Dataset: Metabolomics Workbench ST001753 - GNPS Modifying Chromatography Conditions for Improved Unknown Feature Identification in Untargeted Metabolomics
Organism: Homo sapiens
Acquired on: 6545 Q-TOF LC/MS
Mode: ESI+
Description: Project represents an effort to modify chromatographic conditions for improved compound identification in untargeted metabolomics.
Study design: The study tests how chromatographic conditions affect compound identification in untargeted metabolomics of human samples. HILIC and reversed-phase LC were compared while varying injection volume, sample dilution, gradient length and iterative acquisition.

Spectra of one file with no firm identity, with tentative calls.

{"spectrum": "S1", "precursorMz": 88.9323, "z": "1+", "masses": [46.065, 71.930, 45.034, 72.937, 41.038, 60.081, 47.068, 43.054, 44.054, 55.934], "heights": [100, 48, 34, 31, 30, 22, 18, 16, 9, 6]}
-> Reads as iron adduct ion (FeHO2+).

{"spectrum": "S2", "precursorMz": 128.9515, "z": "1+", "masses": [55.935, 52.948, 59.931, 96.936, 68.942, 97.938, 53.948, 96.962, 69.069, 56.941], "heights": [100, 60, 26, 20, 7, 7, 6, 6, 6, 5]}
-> Reads as inorganic or metal-containing ion.

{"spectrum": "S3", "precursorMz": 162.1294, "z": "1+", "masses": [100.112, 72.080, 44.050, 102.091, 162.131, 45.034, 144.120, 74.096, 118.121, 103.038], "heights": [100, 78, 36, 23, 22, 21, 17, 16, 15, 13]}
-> Fragments with one fitting formula: 100.112 C6H14N+, 72.080 C4H10N+, 44.050 C2H6N+.

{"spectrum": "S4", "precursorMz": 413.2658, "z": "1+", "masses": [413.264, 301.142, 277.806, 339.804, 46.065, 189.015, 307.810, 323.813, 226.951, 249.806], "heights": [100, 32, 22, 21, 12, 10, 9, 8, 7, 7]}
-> Tentative composition C24H38NaO4+.

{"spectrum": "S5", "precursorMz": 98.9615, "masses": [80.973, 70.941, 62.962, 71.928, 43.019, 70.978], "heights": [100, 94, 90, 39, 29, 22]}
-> Reads as inorganic or metal-containing ion.

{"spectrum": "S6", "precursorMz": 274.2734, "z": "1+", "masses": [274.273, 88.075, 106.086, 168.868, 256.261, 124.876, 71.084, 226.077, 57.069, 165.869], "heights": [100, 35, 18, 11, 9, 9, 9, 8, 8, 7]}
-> Tentatively Lauryldiethanolamine, CCCCCCCCCCCCN(CCO)CCO or a related isomer (C16H35NO2, [M+H]+).
Possible structures (probability): Lauryldiethanolamine, CCCCCCCCCCCCN(CCO)CCO as [M+H]+ 39%; Palmitic acid, CCCCCCCCCCCCCCCC(=O)O as [M+NH4]+ 27%; none of these 34%

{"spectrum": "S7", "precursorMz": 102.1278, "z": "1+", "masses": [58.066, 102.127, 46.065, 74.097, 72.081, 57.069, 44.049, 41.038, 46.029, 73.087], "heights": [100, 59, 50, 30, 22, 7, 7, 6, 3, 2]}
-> [M+H]+ of C6H15N, probably Triethylamine, CCN(CC)CC. Class: Organonitrogen compounds.
Possible structures for C6H15N [M+H]+ (probability): Triethylamine, CCN(CC)CC 80%; none of these 20%

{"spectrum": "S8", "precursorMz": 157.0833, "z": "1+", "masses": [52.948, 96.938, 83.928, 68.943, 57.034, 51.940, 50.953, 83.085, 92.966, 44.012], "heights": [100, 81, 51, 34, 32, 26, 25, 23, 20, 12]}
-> Reads as inorganic or metal-containing ion.

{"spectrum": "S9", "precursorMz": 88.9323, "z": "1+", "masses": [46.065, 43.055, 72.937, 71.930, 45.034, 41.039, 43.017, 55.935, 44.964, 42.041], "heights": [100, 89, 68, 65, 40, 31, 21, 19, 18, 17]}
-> Reads as iron adduct ion (FeHO2+).

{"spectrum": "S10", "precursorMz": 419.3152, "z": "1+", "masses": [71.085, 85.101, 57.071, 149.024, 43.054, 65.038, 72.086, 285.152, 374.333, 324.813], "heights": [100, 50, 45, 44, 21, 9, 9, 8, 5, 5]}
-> Tentative composition C26H43O4+. This spectrum alone may not be enough to confirm it.

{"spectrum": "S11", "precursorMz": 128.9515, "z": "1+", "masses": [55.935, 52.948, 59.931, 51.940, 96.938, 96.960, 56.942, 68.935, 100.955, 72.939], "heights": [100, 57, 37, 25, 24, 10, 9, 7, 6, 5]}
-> Reads as inorganic or metal-containing ion.

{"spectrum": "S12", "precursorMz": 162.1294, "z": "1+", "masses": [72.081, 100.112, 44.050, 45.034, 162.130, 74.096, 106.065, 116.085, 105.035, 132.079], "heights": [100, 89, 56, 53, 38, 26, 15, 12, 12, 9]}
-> Fragments with one fitting formula: 100.112 C6H14N+, 72.081 C4H10N+, 44.050 C2H6N+.

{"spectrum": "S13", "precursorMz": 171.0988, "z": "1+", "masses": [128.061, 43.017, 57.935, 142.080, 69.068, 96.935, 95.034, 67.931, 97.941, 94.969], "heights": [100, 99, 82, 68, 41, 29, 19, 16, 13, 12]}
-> Fragments with one fitting formula: 95.034 C3H3N4+.

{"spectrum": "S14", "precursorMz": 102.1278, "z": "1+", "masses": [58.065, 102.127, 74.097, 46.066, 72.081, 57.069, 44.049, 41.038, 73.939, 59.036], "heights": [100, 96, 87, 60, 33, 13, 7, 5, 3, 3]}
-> Peaks explained: 74.097 C4H12N+, 58.065 C3H8N+. [M+H]+ of C6H15N, probably Triethylamine, CCN(CC)CC. Class: Organonitrogen compounds.
Possible structures for C6H15N [M+H]+ (probability): Triethylamine, CCN(CC)CC 80%; none of these 20%

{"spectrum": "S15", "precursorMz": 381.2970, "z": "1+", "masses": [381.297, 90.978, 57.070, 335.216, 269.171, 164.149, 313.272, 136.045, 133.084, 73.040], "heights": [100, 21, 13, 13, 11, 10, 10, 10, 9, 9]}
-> Fragments with one fitting formula: 73.040 C2H5N2O+, 57.070 C4H9+.
